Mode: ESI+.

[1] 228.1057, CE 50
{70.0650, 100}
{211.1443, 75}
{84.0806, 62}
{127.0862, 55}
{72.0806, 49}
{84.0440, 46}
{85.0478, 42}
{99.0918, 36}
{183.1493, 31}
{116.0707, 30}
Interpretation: [M+H]+ of C10H14N2O4; a weak lead is PyroGlu-Pro, O=C1CCC(C(=O)N2CCCC2C(=O)O)N1 or something close to it. The selected precursor is its M+1 isotope peak. The spectrum may be mixed. Retention 5.8 min.

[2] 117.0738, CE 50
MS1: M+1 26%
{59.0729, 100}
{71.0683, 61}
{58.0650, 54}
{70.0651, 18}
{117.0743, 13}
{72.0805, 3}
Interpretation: Likely Proline, O=C(O)C1CCCN1 (C5H9NO2, [M+H]+). Class: Carboxylic acids and derivatives. The selected precursor is its M+1 isotope peak. Retention 5.8 min.

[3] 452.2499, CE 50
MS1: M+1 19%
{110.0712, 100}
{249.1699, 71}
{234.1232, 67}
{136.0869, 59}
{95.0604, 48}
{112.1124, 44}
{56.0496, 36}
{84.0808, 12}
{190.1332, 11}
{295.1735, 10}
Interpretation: Best ion formula, uncertain: C21H34N5O6+. This scan alone may not settle the call. Retention 5.8 min.
Annotated peaks: 56.0496: C3H6N+; 84.0808: C5H10N+; 95.0604: C5H7N2+; 110.0712: C5H8N3+; 112.1124: C7H14N+; 136.0869: C7H10N3+; 190.1332: C11H16N3+; 234.1232: C12H16N3O2+

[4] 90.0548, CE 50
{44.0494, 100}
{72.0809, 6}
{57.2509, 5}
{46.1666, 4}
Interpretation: The ion is C3H8NO2+. Possibly formed in the source. Retention 5.8 min.
Annotated peaks: 44.0494: C2H6N+ (loss of CH2O2)

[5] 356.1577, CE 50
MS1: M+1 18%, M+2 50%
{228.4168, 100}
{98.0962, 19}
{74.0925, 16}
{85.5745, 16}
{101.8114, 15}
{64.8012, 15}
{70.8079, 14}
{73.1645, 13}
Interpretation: The ion is C14H27KN3O5+. Another ion of the same compound would help confirm this. Much of the strong signal is not assigned to this ion. Retention 5.8 min.

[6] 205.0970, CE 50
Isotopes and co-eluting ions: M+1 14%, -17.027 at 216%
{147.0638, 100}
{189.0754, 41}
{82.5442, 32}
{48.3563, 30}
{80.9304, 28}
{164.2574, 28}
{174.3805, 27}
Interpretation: Likely siloxane background ion. Retention 5.8 min.

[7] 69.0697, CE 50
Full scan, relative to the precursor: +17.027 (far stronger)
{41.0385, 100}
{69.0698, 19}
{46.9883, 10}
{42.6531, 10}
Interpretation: Best ion formula, uncertain: C5H9+. Retention 5.8 min.
Annotated peaks: 41.0385: C3H5+ (loss of C2H4); 69.0698: C5H9+ (precursor)

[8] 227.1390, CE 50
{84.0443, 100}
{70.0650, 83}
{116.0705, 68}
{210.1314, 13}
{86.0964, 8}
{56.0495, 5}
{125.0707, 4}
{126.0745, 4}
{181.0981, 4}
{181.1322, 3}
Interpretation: Likely formula C11H18N2O3 ([M+H]+, ion C11H19N2O3+). The spectrum may be mixed. Retention 5.8 min.
Annotated peaks: 56.0495: C3H6N+; 70.0650: C4H8N+; 84.0443: C4H6NO+; 86.0964: C5H12N+; 116.0705: C5H10NO2+; 125.0707: C6H9N2O+

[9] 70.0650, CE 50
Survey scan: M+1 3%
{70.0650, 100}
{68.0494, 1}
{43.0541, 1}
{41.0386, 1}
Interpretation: The ion is C4H8N+. Possibly formed in the source. Retention 5.8 min.
Annotated peaks: 41.0386: C3H5+ (loss of CH3N); 43.0541: C3H7+ (loss of HCN); 70.0650: C4H8N+ (precursor)

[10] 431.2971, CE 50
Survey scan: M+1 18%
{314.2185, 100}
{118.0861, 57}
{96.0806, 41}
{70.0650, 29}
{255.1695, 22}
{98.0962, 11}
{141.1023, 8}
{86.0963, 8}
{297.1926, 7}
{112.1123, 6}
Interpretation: Candidate ion formulas, none certain: C19H39N6O5+, score 0.89. Top candidate: [M+H]+ of C19H38N6O5. If C19H39N6O5+: peaks explained: 314.2185 C14H28N5O3+, 297.1926 C14H25N4O3+, 255.1695 C13H23N2O3+, 141.1023 C7H13N2O+, 118.0861 C5H12NO2+, 112.1123 C7H14N+, 98.0962 C6H12N+, 96.0806 C6H10N+, 86.0963 C5H12N+, 70.0650 C4H8N+. Retention 5.8 min.

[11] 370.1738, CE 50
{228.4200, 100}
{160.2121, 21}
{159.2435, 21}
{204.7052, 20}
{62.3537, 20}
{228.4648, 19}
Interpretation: The ion is C15H29KN3O5+. Another ion of the same compound would help confirm this. Much of the strong signal is not assigned to this ion. Retention 5.8 min.

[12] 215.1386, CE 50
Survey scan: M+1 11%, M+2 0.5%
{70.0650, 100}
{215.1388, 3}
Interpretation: [M+H]+ of C10H18N2O3; a weak lead is H-Pro-Val-OH, CC(C)C(NC(=O)C1CCCN1)C(=O)O or something close to it. This scan alone may not settle the call. Retention 5.8 min.
Chance of each structure for C10H18N2O3 [M+H]+: 61% H-Pro-Val-OH, CC(C)C(NC(=O)C1CCCN1)C(=O)O; 39% something else
Annotated peaks: 70.0650: C4H8N+; 215.1388: C10H19N2O3+ (precursor)

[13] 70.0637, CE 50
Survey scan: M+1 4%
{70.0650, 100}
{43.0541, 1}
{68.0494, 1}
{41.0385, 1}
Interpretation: Best ion formula, uncertain: C4H8N+. Retention 5.9 min.
Annotated peaks: 41.0385: C3H5+ (loss of CH3N); 43.0541: C3H7+ (loss of HCN); 70.0650: C4H8N+ (precursor)

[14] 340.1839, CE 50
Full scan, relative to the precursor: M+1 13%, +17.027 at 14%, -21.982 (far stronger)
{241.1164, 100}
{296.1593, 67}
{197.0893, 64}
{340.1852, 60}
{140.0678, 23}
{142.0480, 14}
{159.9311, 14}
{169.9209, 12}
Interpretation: [M+Na]+ of C14H27N3O5; a weak lead is Thr-Val-Val, CC(C)C(NC(=O)C(NC(=O)C(N)C(C)O)C(C)C)C(=O)O or something close to it. Class: Polypeptides. Retention 5.9 min.
Chance of each structure for C14H27N3O5 [M+Na]+: 30% Thr-Val-Val, CC(C)C(NC(=O)C(NC(=O)C(N)C(C)O)C(C)C)C(=O)O; 70% something else
Annotated peaks: 140.0678: C5H11NNaO2+; 142.0480: C4H9NNaO3+; 197.0893: C7H14N2NaO3+; 241.1164: C9H18N2NaO4+ (loss of C5H9NO); 340.1852: C14H27N3NaO5+ (precursor)

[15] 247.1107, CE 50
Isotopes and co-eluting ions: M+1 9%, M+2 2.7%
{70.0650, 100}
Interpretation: [M+H]+ of C10H18N2O3S; a weak lead is Prolyl-Methionine, CSCCC(NC(=O)C1CCCN1)C(=O)O or something close to it. Class: Carboxylic acids and derivatives. Retention 5.9 min.
Chance of each structure for C10H18N2O3S [M+H]+: 59% Prolyl-Methionine, CSCCC(NC(=O)C1CCCN1)C(=O)O; 41% something else
Annotated peaks: 70.0650: C4H8N+

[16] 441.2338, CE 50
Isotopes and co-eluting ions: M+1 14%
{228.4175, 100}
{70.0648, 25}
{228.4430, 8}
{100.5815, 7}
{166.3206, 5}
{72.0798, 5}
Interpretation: The ion is C20H33N4O7+. This scan alone may not settle the call. Much of the strong signal is not assigned to this ion. Retention 5.9 min.

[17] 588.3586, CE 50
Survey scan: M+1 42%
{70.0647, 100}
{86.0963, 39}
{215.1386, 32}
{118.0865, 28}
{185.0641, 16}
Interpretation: Fragments with one fitting formula: 118.0865 C5H12NO2+, 86.0963 C5H12N+, 70.0647 C4H8N+. Retention 5.9 min.

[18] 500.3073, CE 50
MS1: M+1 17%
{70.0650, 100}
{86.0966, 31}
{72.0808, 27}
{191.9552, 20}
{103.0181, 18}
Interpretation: Best ion formula, uncertain: C23H42N5O7+. Retention 5.9 min.
Chance of each structure for C23H41N5O7 [M+H]+: 28% CC(C)C(NC(=O)C(N)C(C)O)C(=O)N1CCCC1C(=O)N(C)CC(=O)N(C)C(C(=O)O)C(C)C; 72% something else
Annotated peaks: 70.0650: C4H8N+; 72.0808: C4H10N+; 86.0966: C5H12N+

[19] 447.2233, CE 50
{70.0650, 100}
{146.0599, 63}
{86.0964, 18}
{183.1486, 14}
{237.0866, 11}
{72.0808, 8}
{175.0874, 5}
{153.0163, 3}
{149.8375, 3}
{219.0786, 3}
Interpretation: Best ion formula, uncertain: C22H31N4O6+. The call may need more than this one scan. Retention 5.9 min.
Chance of each structure for C22H30N4O6 [M+H]+: 5% CC(NC(=O)C1CCCN1)C(=O)NC(Cc1ccc(O)cc1)C(=O)N1CCCC1C(=O)O (in silico); 5% CC(N)C(=O)N1CCCC1C(=O)NC(Cc1ccc(O)cc1)C(=O)N1CCCC1C(=O)O (in silico); 90% something else
Annotated peaks: 70.0650: C4H8N+; 72.0808: C4H10N+; 86.0964: C5H12N+; 146.0599: C9H8NO+; 183.1486: C10H19N2O+; 237.0866: C11H13N2O4+

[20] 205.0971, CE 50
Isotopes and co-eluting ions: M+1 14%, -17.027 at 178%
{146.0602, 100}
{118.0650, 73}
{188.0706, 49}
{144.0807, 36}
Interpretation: Likely Tryptophan, NC(Cc1c[nH]c2ccccc12)C(=O)O (C11H12N2O2, [M+H]+). Retention 5.9 min.
Chance of each structure for C11H12N2O2 [M+H]+: 72% Tryptophan, NC(Cc1c[nH]c2ccccc12)C(=O)O; 28% something else
Annotated peaks: 118.0650: C8H8N+ (loss of C3H5NO2); 144.0807: C10H10N+ (loss of CH3NO2); 146.0602: C9H8NO+ (loss of C2H5NO); 188.0706: C11H10NO2+ (loss of NH3)

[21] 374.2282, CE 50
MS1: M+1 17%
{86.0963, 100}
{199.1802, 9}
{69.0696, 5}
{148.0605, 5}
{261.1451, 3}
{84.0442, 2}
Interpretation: [M+H]+ of C17H31N3O6; a weak lead is Ile-Ile-Glu, CCC(C)C(N)C(=O)NC(C(=O)NC(CCC(=O)O)C(=O)O)C(C)CC or something close to it. Retention 5.9 min.
Chance of each structure for C17H31N3O6 [M+H]+: 16% Ile-Ile-Glu, CCC(C)C(N)C(=O)NC(C(=O)NC(CCC(=O)O)C(=O)O)C(C)CC; 10% Leu-Leu-Glu, CC(C)CC(N)C(=O)NC(CC(C)C)C(=O)NC(CCC(=O)O)C(=O)O; 7% Ile-Leu-Glu, CCC(C)C(N)C(=O)NC(CC(C)C)C(=O)NC(CCC(=O)O)C(=O)O; 5% Leu-Ile-Glu, CCC(C)C(NC(=O)C(N)CC(C)C)C(=O)NC(CCC(=O)O)C(=O)O; 62% something else
Annotated peaks: 69.0696: C5H9+; 86.0963: C5H12N+; 148.0605: C5H10NO4+; 199.1802: C11H23N2O+

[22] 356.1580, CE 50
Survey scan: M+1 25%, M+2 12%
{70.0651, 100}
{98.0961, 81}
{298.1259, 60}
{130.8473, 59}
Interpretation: [M+K]+ of C14H27N3O5; a weak lead is Thr-Val-Val, CC(C)C(NC(=O)C(NC(=O)C(N)C(C)O)C(C)C)C(=O)O or something close to it. Another ion of the same compound would help confirm this. Retention 5.9 min.
Annotated peaks: 70.0651: C4H8N+; 98.0961: C6H12N+

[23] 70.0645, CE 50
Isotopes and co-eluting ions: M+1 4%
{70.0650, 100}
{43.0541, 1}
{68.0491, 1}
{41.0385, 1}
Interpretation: Best ion formula, uncertain: C4H8N+. Retention 5.9 min.
Annotated peaks: 41.0385: C3H5+ (loss of CH3N); 43.0541: C3H7+ (loss of HCN); 70.0650: C4H8N+ (precursor)

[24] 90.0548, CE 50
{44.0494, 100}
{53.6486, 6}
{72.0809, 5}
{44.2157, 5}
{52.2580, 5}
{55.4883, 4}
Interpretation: The ion is C3H8NO2+. Possibly formed in the source. Retention 5.9 min.
Annotated peaks: 44.0494: C2H6N+ (loss of CH2O2)

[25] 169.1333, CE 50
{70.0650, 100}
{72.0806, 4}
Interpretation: Likely formula C9H16N2O ([M+H]+, ion C9H17N2O+). Retention 5.9 min.
Annotated peaks: 70.0650: C4H8N+ (loss of C5H9NO)

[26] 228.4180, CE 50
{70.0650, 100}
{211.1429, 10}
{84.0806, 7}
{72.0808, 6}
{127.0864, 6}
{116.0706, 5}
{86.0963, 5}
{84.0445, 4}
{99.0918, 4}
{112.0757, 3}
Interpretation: Unknown. The spectrum may be mixed. Retention 5.9 min.

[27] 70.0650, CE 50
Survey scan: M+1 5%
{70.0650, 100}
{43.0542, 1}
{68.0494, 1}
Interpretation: The ion is C4H8N+. Possibly formed in the source. Retention 5.9 min.
Annotated peaks: 43.0542: C3H7+ (loss of HCN); 70.0650: C4H8N+ (precursor)

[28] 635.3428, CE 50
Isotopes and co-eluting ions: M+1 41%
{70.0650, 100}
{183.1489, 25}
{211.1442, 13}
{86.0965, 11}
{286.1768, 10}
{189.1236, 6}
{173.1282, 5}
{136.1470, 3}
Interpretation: Fragments with one fitting formula: 86.0965 C5H12N+, 70.0650 C4H8N+. Candidate ion formulas, none certain: C35H47N4O7+, score 0.22. Retention 5.9 min.

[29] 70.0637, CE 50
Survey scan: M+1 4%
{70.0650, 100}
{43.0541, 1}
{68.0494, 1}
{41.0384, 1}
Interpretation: Best ion formula, uncertain: C4H8N+. Retention 5.9 min.
Annotated peaks: 41.0384: C3H5+ (loss of CH3N); 43.0541: C3H7+ (loss of HCN); 70.0650: C4H8N+ (precursor)

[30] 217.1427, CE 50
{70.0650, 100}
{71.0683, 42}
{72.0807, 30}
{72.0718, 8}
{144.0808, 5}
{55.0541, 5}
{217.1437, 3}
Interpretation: Fragments with one fitting formula: 72.0807 C4H10N+, 70.0650 C4H8N+. The spectrum may be mixed. Retention 5.9 min.

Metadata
Organism or sample type: Escherichia coli
Instrument: Thermo Orbitrap Exploris 240
Sample: dose: 4x MIC; material: culture supernatant; strain: clinical isolate; time: 2 h; timepoint: 2h; treatment: 4MIC CZA - 0MIC TGC
Data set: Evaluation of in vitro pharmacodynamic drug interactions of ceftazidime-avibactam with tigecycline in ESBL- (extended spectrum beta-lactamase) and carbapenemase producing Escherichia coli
